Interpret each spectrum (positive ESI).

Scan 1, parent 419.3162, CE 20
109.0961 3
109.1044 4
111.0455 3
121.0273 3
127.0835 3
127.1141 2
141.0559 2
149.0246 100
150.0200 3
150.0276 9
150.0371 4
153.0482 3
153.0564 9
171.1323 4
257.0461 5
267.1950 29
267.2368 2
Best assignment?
Composition C26H43O4+; not identified further. A better scan would help confirm this. Retention 221 s.

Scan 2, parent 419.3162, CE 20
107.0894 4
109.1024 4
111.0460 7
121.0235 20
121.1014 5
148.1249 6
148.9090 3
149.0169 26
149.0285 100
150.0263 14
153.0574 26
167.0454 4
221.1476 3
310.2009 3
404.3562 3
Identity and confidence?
Composition C26H43O4+; not identified further. A better scan would help confirm this. Much of the strong signal is not assigned to this ion. Retention 221 s.

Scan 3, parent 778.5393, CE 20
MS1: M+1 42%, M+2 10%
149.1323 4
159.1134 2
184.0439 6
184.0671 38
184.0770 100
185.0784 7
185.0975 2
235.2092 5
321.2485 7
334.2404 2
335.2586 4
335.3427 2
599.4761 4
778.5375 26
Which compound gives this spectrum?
Composition C44H77NO8P+; not identified further. A better scan would help confirm this. Retention 222 s.

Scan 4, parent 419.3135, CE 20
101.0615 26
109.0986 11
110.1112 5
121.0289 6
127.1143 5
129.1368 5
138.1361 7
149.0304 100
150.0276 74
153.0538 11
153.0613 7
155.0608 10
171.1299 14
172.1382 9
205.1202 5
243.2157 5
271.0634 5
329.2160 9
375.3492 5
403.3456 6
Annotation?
Composition C26H43O4+; not identified further. A better scan would help confirm this. Much of the strong signal is not assigned to this ion. Retention 222 s.

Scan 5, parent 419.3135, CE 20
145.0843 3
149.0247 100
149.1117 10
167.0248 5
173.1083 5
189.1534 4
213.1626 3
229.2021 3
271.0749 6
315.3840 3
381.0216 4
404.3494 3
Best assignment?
Composition C26H43O4+; not identified further. A better scan would help confirm this. Retention 223 s.

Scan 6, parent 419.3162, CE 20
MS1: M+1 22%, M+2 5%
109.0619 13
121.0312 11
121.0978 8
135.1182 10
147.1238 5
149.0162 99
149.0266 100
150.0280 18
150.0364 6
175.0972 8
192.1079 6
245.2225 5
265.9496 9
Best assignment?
Composition C26H43O4+; not identified further. Much of the strong signal is not assigned to this ion. Retention 224 s.

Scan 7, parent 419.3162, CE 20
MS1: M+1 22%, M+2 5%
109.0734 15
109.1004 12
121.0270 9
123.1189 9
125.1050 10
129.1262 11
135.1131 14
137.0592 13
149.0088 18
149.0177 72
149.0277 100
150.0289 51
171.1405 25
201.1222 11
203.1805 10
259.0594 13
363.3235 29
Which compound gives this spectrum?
Composition C26H43O4+; not identified further. A better scan would help confirm this. Much of the strong signal is not assigned to this ion. Retention 224 s.

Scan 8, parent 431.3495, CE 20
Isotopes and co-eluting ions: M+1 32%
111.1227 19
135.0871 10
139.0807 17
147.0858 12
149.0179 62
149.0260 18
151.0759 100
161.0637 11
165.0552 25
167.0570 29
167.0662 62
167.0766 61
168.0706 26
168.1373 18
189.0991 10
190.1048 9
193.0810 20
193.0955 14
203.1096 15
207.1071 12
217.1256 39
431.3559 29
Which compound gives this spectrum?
Not annotated. Retention 225 s.

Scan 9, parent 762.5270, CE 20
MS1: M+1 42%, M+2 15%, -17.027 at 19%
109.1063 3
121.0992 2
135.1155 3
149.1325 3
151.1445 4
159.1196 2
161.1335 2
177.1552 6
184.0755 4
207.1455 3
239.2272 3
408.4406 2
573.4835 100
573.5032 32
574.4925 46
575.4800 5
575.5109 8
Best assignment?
Composition C40H77NO10P+; not identified further. Retention 225 s.

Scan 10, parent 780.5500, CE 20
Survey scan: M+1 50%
184.0738 100 C5H15NO4P+
185.0753 6
780.5499 18 C44H79NO8P+ precursor
Which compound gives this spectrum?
Likely formula C44H78NO8P ([M+H]+, ion C44H79NO8P+). Class: Glycerophospholipids. A better scan would help confirm this. Retention 226 s.

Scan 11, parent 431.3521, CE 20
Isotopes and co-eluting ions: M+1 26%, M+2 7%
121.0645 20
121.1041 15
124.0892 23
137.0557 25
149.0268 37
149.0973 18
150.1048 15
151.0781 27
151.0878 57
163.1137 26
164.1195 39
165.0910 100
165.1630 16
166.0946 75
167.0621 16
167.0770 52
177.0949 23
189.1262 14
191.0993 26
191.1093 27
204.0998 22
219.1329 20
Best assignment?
Low-mass fragments fit 165.1630 C12H21+. Retention 227 s.

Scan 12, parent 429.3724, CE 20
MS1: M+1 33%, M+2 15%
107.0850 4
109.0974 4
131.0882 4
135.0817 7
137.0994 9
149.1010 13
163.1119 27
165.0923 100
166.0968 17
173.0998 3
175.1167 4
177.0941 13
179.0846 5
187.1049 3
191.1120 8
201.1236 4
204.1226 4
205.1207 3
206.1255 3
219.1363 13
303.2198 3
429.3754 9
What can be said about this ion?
Composition C29H49O2+; not identified further. A better scan would help confirm this. Retention 228 s.

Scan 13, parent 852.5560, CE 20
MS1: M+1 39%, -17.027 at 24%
575.4402 2
575.5050 100 C37H67O4+
576.5095 39
577.5103 9
Best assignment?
Ion formula probably C43H83NO13P+. Retention 228 s.

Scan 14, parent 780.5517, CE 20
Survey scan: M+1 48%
184.0749 100 C12H10NO+
185.0786 5
780.5538 22 C44H79NO8P+ precursor
What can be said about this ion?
Likely formula C44H78NO8P ([M+H]+, ion C44H79NO8P+). Class: Glycerophospholipids. Retention 228 s.

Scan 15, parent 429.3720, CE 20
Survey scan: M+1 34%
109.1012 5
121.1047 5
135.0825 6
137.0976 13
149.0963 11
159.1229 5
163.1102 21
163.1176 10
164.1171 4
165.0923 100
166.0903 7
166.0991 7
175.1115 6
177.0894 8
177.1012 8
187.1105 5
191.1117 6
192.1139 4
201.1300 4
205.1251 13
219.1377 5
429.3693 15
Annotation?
Composition C29H49O2+; not identified further. A better scan would help confirm this. Retention 229 s.

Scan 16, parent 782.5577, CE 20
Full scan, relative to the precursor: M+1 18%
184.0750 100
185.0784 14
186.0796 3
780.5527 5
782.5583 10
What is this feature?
Likely the lipid PC 36:5 (C44H78NO8P, [M+H]+). What was isolated is the M+2 isotope of that ion. Retention 230 s.

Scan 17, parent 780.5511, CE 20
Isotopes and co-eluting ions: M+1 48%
184.0749 100 C12H10NO+
185.0791 6
780.5507 26 C44H79NO8P+ precursor
Identity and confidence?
Likely formula C44H78NO8P ([M+H]+, ion C44H79NO8P+). Class: Glycerophospholipids. A better scan would help confirm this. Retention 230 s.

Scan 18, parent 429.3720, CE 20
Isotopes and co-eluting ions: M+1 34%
107.0905 3
135.0820 6
137.0990 6
149.0987 12
161.0979 3
163.1115 17 C11H15O+
163.1211 4
165.0920 100 C10H13O2+
166.0927 4
166.1010 5
175.1111 3
177.0823 10
177.0962 6
177.1318 5
178.0943 4
191.1067 19 C12H15O2+
192.1047 3
201.1258 8
205.1227 17 C13H17O2+
206.1234 7
219.1511 7
233.1574 3
What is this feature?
Composition C29H49O2+; not identified further. A better scan would help confirm this. Retention 230 s.

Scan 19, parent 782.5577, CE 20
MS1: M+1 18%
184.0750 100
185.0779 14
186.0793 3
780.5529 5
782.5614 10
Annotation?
Likely the lipid PC 36:5 (C44H78NO8P, [M+H]+). What was isolated is the M+2 isotope of that ion. Retention 230 s.

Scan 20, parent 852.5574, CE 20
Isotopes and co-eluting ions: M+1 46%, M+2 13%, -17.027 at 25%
123.1203 3
575.4531 5 C32H63O8+
575.5046 100 C37H67O4+
576.5098 45
577.5051 8 C33H69O7+
What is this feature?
Ion formula probably C43H83NO13P+. Retention 231 s.

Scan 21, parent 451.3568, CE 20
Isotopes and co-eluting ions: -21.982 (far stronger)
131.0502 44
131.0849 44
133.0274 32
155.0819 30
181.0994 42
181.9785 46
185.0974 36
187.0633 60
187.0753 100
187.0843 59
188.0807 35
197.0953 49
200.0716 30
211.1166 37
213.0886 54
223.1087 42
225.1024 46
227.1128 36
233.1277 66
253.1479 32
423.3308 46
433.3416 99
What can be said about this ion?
Ion formula probably C31H47O2+. Much of the strong signal is not assigned to this ion. Retention 231 s.

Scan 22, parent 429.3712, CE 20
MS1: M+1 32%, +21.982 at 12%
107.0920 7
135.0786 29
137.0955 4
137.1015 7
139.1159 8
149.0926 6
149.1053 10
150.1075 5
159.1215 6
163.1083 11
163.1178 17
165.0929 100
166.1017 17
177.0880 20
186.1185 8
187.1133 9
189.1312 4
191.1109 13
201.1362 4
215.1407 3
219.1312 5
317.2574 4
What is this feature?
Composition C29H49O2+; not identified further. Much of the strong signal is not assigned to this ion. Retention 232 s.

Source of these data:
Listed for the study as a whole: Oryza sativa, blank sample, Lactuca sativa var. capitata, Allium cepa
Acquired on: Waters Xevo G2 Q-Tof
Sample metadata: organism: Persea americana; tissue: pericarp
Data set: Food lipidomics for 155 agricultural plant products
